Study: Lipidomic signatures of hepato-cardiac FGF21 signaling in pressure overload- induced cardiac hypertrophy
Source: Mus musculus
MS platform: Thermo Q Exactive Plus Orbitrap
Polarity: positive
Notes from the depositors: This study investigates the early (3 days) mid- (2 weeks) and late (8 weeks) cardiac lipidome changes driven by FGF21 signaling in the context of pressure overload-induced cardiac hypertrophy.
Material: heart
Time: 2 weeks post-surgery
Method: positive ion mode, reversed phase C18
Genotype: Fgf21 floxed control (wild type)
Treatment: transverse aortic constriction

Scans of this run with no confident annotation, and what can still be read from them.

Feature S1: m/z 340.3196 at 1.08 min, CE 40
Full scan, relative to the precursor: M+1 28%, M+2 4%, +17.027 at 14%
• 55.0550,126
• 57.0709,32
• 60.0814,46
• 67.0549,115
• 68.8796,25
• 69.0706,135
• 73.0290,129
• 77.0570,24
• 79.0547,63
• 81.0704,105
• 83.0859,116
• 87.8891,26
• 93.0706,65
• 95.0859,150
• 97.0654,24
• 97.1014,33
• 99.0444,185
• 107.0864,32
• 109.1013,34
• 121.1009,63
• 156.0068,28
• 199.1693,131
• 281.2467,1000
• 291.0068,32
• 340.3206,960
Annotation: Likely the lipid FA 16:1 ester of choline (C21H42NO2, [M]+). Confidence 0.78.
Fragment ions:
m/z 55.0550 C4H7+
m/z 60.0814 C3H10N+
m/z 67.0549 C5H7+
m/z 69.0706 C5H9+
m/z 73.0290 C3H5O2+
m/z 79.0547 C6H7+
m/z 81.0704 C6H9+
m/z 83.0859 C6H11+
m/z 93.0706 C7H9+
m/z 95.0859 C7H11+
m/z 99.0444 C5H7O2+
m/z 121.1009 C9H13+
m/z 199.1693 C12H23O2+
m/z 281.2467 C18H33O2+
m/z 340.3206 C21H42NO2+ (precursor)

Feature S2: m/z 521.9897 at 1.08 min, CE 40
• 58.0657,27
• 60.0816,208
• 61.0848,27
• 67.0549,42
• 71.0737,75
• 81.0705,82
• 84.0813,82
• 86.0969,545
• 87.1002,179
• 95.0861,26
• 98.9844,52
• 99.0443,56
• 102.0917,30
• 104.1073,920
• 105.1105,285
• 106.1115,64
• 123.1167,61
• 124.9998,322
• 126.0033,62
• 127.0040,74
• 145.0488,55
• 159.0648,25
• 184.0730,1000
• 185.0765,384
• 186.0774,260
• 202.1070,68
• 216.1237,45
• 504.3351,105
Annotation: Fragments with one fitting formula: 127.0040 C5H3O4+, 123.1167 C9H15+, 104.1073 C5H14NO+, 86.0969 C5H12N+, 84.0813 C5H10N+, 81.0705 C6H9+, 60.0816 C3H10N+. Possible markers: 104.1073 (choline). The spectrum may be mixed.

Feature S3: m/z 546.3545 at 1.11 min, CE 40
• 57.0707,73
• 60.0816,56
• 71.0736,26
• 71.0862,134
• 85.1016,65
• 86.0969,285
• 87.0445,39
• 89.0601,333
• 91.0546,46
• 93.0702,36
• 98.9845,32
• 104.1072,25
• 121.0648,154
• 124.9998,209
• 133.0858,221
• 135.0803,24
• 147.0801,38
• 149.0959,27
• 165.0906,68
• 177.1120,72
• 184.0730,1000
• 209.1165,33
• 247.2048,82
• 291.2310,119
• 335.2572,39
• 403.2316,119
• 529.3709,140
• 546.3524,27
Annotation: Ion C28H53NO7P+, likely [M+H]+ of C28H52NO7P; structure open. Class: Glycerophospholipids. Confidence 0.72. The spectrum may be mixed.
Fragment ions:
m/z 57.0707 C4H9+
m/z 60.0816 C3H10N+
m/z 71.0862 C5H11+
m/z 85.1016 C6H13+
m/z 86.0969 C5H12N+
m/z 91.0546 C7H7+
m/z 121.0648 C8H9O+
m/z 124.9998 C2H6O4P+
m/z 165.0906 C10H13O2+
m/z 247.2048 C17H27O+
m/z 291.2310 C19H31O2+
m/z 546.3524 C28H53NO7P+ (precursor)

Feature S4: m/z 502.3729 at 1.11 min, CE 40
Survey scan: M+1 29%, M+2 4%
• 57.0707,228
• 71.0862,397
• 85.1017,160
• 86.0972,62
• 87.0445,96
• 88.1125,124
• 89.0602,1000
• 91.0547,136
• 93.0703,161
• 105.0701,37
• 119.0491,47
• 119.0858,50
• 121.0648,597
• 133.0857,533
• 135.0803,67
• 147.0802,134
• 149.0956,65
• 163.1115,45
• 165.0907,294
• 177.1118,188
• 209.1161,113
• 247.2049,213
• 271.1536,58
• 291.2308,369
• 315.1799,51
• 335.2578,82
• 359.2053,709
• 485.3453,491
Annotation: Tentatively CCCCCCCCCc1ccc(OCCOCCOCCOCCOCCOCCO)cc1 or a related isomer (C27H48O7, [M+NH4]+). Class: Benzene and substituted derivatives. Confidence 0.51.
Chance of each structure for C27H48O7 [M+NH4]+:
21% CCCCCCC(C)(C)c1ccc(OCCOCCOCCOCCOCCOCCO)cc1
14% CCCCCCCCCc1ccc(OCCOCCOCCOCCOCCOCCO)cc1
65% not listed
Fragment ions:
m/z 57.0707 C4H9+
m/z 71.0862 C5H11+
m/z 85.1017 C6H13+
m/z 87.0445 C4H7O2+
m/z 91.0547 C7H7+
m/z 93.0703 C7H9+
m/z 119.0491 C8H7O+
m/z 119.0858 C9H11+
m/z 121.0648 C8H9O+
m/z 135.0803 C9H11O+
m/z 147.0802 C10H11O+
m/z 149.0956 C10H13O+
m/z 163.1115 C11H15O+
m/z 165.0907 C10H13O2+
m/z 247.2049 C17H27O+
m/z 271.1536 C14H23O5+
m/z 315.1799 C16H27O6+
m/z 359.2053 C18H31O7+

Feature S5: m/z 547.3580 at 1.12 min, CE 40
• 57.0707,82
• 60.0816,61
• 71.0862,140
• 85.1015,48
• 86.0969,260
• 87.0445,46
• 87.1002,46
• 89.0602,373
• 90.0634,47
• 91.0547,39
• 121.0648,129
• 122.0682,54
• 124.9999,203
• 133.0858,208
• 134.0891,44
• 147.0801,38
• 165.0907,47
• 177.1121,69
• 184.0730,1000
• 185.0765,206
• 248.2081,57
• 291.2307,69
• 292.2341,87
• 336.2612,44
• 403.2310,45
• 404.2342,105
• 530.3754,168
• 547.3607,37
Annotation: A weak lead: PC 20:1, C28H54NO8P, [M+H-H2O]+. What was isolated is the M+1 isotope of that ion. Confidence 0.67. The spectrum may be mixed.

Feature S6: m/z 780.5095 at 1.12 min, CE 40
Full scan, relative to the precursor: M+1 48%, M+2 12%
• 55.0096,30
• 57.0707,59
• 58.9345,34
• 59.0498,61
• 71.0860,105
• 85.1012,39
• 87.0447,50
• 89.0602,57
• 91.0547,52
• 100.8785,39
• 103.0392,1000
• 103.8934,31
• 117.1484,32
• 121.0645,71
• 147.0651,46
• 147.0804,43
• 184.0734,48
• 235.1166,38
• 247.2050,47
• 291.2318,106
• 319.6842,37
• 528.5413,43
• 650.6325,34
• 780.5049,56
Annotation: [M+NH4]+ of C39H70O14; best candidate, uncertain: CCCCCCCCCc1ccc(OCCOCCOCCOCCOCCOCCOCCOCCOCCOCCOCCOCC(=O)O)cc1. Confidence 0.67.
Chance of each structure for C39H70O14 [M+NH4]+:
67% CCCCCCCCCc1ccc(OCCOCCOCCOCCOCCOCCOCCOCCOCCOCCOCCOCC(=O)O)cc1
33% not listed
Fragment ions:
m/z 57.0707 C4H9+
m/z 59.0498 C3H7O+
m/z 71.0860 C5H11+
m/z 87.0447 C4H7O2+
m/z 89.0602 C4H9O2+
m/z 91.0547 C7H7+
m/z 103.0392 C4H7O3+
m/z 121.0645 C8H9O+
m/z 147.0651 C6H11O4+
m/z 147.0804 C10H11O+
m/z 247.2050 C17H27O+
m/z 291.2318 C19H31O2+
m/z 780.5049 C39H74NO14+ (precursor)

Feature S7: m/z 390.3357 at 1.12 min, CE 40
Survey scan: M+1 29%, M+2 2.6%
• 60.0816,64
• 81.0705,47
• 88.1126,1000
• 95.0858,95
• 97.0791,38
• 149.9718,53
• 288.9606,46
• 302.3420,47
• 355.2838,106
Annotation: Best ion formula, uncertain: C25H44NO2+. Confidence 0.78.
Fragment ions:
m/z 60.0816 C3H10N+
m/z 81.0705 C6H9+
m/z 88.1126 C5H14N+
m/z 95.0858 C7H11+

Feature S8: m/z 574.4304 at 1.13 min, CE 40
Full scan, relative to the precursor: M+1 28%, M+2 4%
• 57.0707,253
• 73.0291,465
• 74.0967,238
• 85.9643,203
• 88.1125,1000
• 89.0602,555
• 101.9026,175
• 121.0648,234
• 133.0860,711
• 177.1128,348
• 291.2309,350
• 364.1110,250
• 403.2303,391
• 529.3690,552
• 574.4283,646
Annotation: Fragments with one fitting formula: 89.0602 C4H9O2+, 88.1125 C5H14N+, 74.0967 C4H12N+, 73.0291 C3H5O2+, 57.0707 C4H9+. Possible markers: 89.0602 (polyethylene glycol unit).

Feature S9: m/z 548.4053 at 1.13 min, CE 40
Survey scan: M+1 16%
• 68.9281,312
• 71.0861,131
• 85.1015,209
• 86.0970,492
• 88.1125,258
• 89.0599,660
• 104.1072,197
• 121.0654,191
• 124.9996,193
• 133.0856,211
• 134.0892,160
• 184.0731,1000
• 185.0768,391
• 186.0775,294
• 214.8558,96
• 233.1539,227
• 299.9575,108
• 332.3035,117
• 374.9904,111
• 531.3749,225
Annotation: Fragments with one fitting formula: 121.0654 C8H9O+, 104.1072 C5H14NO+, 89.0599 C4H9O2+, 88.1125 C5H14N+, 86.0970 C5H12N+, 85.1015 C6H13+, 71.0861 C5H11+. Possible markers: 104.1072 (choline), 89.0599 (polyethylene glycol unit).

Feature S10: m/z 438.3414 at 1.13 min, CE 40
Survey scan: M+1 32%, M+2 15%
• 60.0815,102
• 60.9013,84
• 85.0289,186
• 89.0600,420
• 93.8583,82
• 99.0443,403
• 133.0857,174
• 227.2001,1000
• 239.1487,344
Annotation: Likely CCCCCCCCCCCC(=O)OCCOCCOCCOCCOCCO or a close isomer (C22H44O7, [M+NH4]+). Class: Fatty Acyls. This scan alone may not settle the call. Confidence 0.74.
Chance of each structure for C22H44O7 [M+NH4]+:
74% CCCCCCCCCCCC(=O)OCCOCCOCCOCCOCCO
26% not listed
Fragment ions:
m/z 85.0289 C4H5O2+
m/z 89.0600 C4H9O2+
m/z 99.0443 C5H7O2+
m/z 133.0857 C6H13O3+
m/z 227.2001 C14H27O2+
m/z 239.1487 C10H23O6+

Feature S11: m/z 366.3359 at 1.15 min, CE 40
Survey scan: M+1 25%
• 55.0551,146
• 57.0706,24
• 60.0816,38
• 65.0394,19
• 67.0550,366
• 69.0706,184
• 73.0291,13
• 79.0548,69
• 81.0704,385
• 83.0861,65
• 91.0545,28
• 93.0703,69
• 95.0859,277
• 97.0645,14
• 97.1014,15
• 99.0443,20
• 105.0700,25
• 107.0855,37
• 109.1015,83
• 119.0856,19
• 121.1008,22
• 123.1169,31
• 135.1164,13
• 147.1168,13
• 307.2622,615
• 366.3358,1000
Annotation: A weak lead: FA 18:2 ester of choline, C23H44NO2, [M]+. Confidence 0.65.
Fragment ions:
m/z 55.0551 C4H7+
m/z 60.0816 C3H10N+
m/z 67.0550 C5H7+
m/z 69.0706 C5H9+
m/z 79.0548 C6H7+
m/z 81.0704 C6H9+
m/z 83.0861 C6H11+
m/z 91.0545 C7H7+
m/z 93.0703 C7H9+
m/z 95.0859 C7H11+
m/z 105.0700 C8H9+
m/z 107.0855 C8H11+
m/z 109.1015 C8H13+
m/z 123.1169 C9H15+
m/z 307.2622 C20H35O2+
m/z 366.3358 C23H44NO2+ (precursor)

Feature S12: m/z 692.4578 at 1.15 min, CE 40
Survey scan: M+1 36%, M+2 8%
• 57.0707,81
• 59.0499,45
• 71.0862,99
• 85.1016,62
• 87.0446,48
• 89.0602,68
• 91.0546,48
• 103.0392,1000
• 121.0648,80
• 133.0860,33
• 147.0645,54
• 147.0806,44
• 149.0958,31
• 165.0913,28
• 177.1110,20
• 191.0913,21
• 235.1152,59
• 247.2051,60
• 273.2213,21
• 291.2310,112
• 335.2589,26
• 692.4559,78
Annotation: Tentatively CCCCCCCCCc1ccc(OCCOCCOCCOCCOCCOCCOCCOCCOCCOCC(=O)O)cc1 or a related isomer (C35H62O12, [M+NH4]+). Confidence 0.52.
Chance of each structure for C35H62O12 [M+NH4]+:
42% CCCCCCCCCc1ccc(OCCOCCOCCOCCOCCOCCOCCOCCOCCOCC(=O)O)cc1
6% CCC(C)CCC(CC)c1ccc(OCCOCCOCCOCCOCCOCCOCCOCCOCCOCC(=O)O)cc1
52% not listed
Fragment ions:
m/z 57.0707 C4H9+
m/z 59.0499 C3H7O+
m/z 71.0862 C5H11+
m/z 85.1016 C6H13+
m/z 87.0446 C4H7O2+
m/z 89.0602 C4H9O2+
m/z 91.0546 C7H7+
m/z 103.0392 C4H7O3+
m/z 121.0648 C8H9O+
m/z 147.0806 C10H11O+
m/z 247.2051 C17H27O+
m/z 291.2310 C19H31O2+
m/z 692.4559 C35H66NO12+ (precursor)

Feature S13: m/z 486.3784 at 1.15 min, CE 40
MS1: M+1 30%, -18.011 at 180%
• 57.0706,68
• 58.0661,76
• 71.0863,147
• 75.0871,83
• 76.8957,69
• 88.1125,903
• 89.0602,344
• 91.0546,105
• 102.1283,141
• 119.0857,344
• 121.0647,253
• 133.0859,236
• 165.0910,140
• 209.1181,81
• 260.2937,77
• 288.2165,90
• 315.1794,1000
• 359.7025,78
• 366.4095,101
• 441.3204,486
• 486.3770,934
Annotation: Best ion formula, uncertain: C27H52NO6+. Confidence 0.70.
Fragment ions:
m/z 57.0706 C4H9+
m/z 71.0863 C5H11+
m/z 91.0546 C7H7+
m/z 119.0857 C9H11+
m/z 121.0647 C8H9O+
m/z 165.0910 C10H13O2+
m/z 209.1181 C12H17O3+
m/z 288.2165 C15H30NO4+
m/z 315.1794 C16H27O6+
m/z 441.3204 C25H45O6+
m/z 486.3770 C27H52NO6+ (precursor)

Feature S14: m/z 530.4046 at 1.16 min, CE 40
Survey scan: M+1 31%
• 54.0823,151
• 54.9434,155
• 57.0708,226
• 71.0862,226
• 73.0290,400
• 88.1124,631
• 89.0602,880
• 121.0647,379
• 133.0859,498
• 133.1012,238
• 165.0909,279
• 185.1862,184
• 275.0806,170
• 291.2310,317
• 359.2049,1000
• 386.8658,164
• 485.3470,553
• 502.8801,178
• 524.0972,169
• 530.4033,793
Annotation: Composition C29H56NO7+; not identified further. This scan alone may not settle the call. Confidence 0.96.
Fragment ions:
m/z 57.0708 C4H9+
m/z 71.0862 C5H11+
m/z 73.0290 C3H5O2+
m/z 121.0647 C8H9O+
m/z 133.1012 C10H13+
m/z 165.0909 C10H13O2+
m/z 291.2310 C19H31O2+
m/z 485.3470 C27H49O7+
m/z 530.4033 C29H56NO7+ (precursor)

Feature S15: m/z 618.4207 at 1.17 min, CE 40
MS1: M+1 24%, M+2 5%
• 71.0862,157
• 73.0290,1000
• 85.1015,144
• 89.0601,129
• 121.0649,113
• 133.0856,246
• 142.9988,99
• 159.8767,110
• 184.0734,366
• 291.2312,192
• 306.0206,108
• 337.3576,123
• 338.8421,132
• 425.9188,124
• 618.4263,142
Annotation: Fragments with one fitting formula: 142.9988 C5H3O5+, 89.0601 C4H9O2+, 85.1015 C6H13+, 73.0290 C3H5O2+, 71.0862 C5H11+.
